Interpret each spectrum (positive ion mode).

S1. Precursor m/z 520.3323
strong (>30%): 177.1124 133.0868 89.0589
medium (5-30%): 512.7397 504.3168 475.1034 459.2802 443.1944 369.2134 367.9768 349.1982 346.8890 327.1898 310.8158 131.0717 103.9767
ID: [M+NH4]+ of C22H46O12, probably undecaethylene glycol, OCCOCCOCCOCCOCCOCCOCCOCCOCCOCCOCCO. Eluted at 6.6 min.

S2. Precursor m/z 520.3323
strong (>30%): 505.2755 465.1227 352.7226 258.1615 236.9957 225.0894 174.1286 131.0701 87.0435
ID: Composition C22H50NO12+; not identified further. A better scan would help confirm this. Eluted at 6.6 min.

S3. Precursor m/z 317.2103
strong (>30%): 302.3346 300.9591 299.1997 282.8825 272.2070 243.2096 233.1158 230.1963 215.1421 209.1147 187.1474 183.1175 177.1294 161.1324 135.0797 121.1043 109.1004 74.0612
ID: Composition C20H29O3+; not identified further. Eluted at 6.6 min.

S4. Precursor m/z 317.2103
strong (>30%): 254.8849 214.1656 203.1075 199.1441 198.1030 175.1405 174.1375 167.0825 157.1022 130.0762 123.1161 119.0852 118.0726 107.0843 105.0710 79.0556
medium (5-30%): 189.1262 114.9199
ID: Ion formula probably C20H29O3+. Eluted at 6.6 min.

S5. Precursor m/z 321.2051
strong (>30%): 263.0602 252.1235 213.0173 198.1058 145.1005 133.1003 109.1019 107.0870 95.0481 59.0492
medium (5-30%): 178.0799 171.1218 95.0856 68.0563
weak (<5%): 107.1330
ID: Ion formula probably C19H29O4+. A better scan would help confirm this. Eluted at 6.6 min.

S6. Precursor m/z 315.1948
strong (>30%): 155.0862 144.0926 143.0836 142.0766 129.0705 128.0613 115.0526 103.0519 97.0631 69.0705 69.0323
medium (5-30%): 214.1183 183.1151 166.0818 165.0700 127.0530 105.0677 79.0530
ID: Ion formula probably C20H27O3+. Eluted at 6.7 min.
Peaks: 165.0700: C13H9+; 155.0862: C12H11+; 144.0926: C11H12+•; 142.0766: C11H10+•; 129.0705: C10H9+; 128.0613: C10H8+•; 69.0705: C5H9+

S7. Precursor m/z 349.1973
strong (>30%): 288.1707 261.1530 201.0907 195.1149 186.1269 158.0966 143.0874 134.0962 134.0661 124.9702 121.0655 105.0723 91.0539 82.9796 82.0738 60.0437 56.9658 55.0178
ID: Low-mass fragments fit 134.0962 C9H12N+, 91.0539 C7H7+, 55.0178 C3H3O+. Often a marker: 91.0539 (benzyl or tropylium); isomers are possible. No formula scored well. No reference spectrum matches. Eluted at 6.7 min.

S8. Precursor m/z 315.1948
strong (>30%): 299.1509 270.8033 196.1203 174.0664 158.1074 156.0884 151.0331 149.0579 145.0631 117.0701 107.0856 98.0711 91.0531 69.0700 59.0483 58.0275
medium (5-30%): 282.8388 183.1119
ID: Ion formula probably C20H27O3+. Some main peaks are unassigned, so the spectrum may be mixed. Eluted at 6.7 min.

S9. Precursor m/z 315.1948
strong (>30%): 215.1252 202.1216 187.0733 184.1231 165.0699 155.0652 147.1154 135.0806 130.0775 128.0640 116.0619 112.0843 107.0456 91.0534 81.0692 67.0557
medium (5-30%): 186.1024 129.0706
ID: Likely formula C20H26O3 ([M+H]+, ion C20H27O3+). Eluted at 6.7 min.

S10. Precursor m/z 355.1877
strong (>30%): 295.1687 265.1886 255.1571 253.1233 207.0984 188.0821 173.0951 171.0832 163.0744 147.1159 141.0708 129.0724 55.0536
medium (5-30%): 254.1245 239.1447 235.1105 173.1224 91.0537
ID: Ion formula probably C20H28NaO4+. Eluted at 6.7 min.

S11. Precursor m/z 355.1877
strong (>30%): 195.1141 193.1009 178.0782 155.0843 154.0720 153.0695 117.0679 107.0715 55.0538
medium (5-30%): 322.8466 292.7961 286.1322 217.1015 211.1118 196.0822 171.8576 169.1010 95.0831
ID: Ion formula probably C20H28NaO4+. A better scan would help confirm this. Eluted at 6.7 min.
Peaks: 217.1015: C17H13+; 211.1118: C15H15O+; 193.1009: C15H13+; 178.0782: C14H10+•; 169.1010: C13H13+; 155.0843: C12H11+; 153.0695: C12H9+; 55.0538: C4H7+
Structure candidates for C20H28O4 [M+Na]+, most likely first: Carnosic acid, CC(C)c1cc2c(c(O)c1O)C1(C(=O)O)CCCC(C)(C)C1CC2: 19%; something else: 81%

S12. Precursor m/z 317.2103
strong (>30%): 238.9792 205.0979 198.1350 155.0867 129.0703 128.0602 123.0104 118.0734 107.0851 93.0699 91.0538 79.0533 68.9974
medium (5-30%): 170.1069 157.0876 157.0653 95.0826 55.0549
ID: Ion formula probably C20H29O3+. Eluted at 6.7 min.

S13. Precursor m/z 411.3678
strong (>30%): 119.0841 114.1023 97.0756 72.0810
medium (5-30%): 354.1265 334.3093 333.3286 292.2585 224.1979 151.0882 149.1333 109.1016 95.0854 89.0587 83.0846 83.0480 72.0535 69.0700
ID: Low-mass fragments fit 114.1023 C5H12N3+, 97.0756 C5H9N2+, 95.0854 C7H11+, 72.0810 C4H10N+, 69.0700 C5H9+. No formula scored well. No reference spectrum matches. Eluted at 6.7 min.

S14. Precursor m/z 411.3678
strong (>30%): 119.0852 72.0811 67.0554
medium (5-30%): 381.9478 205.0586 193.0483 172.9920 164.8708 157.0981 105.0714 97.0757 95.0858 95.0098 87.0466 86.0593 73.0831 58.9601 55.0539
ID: Low-mass fragments fit 119.0852 C9H11+, 97.0757 C5H9N2+, 95.0858 C7H11+, 72.0811 C4H10N+, 55.0539 C4H7+. No formula scored well. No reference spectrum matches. Eluted at 6.7 min.

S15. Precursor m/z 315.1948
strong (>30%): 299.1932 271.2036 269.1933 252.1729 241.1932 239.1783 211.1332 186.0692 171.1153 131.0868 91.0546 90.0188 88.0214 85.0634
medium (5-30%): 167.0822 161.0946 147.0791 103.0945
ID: Ion formula probably C20H27O3+. Eluted at 6.7 min.

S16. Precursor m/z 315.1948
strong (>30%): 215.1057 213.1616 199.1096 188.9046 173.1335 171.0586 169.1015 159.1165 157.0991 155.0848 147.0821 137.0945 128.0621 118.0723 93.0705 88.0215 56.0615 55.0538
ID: Composition C20H27O3+; not identified further. Eluted at 6.7 min.

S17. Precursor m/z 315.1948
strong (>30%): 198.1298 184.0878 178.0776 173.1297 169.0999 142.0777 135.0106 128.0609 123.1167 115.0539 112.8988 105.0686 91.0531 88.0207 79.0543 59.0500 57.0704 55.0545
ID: Ion formula probably C20H27O3+. Eluted at 6.7 min.

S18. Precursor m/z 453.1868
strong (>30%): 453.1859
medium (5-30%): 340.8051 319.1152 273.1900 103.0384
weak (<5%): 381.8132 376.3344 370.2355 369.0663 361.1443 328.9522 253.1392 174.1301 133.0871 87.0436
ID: Low-mass fragments fit 103.0384 C4H7O3+, 87.0436 C4H7O2+. No formula scored well. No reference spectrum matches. Eluted at 6.7 min.

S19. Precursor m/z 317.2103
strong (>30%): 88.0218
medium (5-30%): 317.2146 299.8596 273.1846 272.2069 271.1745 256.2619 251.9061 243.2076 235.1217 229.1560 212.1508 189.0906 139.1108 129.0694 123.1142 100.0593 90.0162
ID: Ion formula probably C20H29O3+. Some main peaks are unassigned, so the spectrum may be mixed. Eluted at 6.7 min.

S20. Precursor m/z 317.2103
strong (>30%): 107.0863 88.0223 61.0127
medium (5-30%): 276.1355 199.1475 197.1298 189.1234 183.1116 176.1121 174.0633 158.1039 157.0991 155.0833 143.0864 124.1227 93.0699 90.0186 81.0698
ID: Composition C20H29O3+; not identified further. A better scan would help confirm this. Some main peaks are unassigned, so the spectrum may be mixed. Eluted at 6.7 min.

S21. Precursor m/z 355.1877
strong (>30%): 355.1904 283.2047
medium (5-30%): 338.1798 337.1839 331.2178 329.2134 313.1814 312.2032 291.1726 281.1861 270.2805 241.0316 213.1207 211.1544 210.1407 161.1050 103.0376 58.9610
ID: Losses from the precursor: CH2O2 + H2O to 291.1726. No formula scored well. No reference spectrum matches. Eluted at 6.7 min.

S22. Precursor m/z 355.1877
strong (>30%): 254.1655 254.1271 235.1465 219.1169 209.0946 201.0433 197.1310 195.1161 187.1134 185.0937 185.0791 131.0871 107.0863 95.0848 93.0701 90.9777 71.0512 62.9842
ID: Ion formula probably C20H28NaO4+. A better scan would help confirm this. Eluted at 6.7 min.
Peaks: 254.1655: C18H22O+•; 254.1271: C15H19NaO2+•; 219.1169: C17H15+; 195.1161: C15H15+; 185.0937: C11H14NaO+; 185.0791: C7H14NaO4+; 107.0863: C8H11+; 95.0848: C7H11+; 93.0701: C7H9+; 62.9842: C2NaO+
Structure candidates for C20H28O4 [M+Na]+, most likely first: Carnosic acid, CC(C)c1cc2c(c(O)c1O)C1(C(=O)O)CCCC(C)(C)C1CC2: 19%; something else: 81%

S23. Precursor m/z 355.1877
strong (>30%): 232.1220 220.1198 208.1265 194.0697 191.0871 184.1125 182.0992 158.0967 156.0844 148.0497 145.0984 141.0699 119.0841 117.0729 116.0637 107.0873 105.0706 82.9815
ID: Ion formula probably C20H28NaO4+. A better scan would help confirm this. Some main peaks are unassigned, so the spectrum may be mixed. Eluted at 6.7 min.

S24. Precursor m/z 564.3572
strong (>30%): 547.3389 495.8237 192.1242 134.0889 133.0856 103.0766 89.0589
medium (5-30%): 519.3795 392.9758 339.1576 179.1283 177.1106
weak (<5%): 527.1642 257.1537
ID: Tentatively dodecaethylene glycol, OCCOCCOCCOCCOCCOCCOCCOCCOCCOCCOCCOCCO (C24H50O13, [M+NH4]+). Eluted at 6.7 min.

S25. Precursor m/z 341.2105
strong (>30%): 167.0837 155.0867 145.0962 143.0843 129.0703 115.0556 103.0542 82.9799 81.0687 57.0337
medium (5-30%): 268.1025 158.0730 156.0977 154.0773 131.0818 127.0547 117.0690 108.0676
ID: Ion formula probably C22H29O3+. Eluted at 6.7 min.

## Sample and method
Organism: Tolypocladium inflatum
MS platform: 6545 Q-TOF LC/MS
Preparation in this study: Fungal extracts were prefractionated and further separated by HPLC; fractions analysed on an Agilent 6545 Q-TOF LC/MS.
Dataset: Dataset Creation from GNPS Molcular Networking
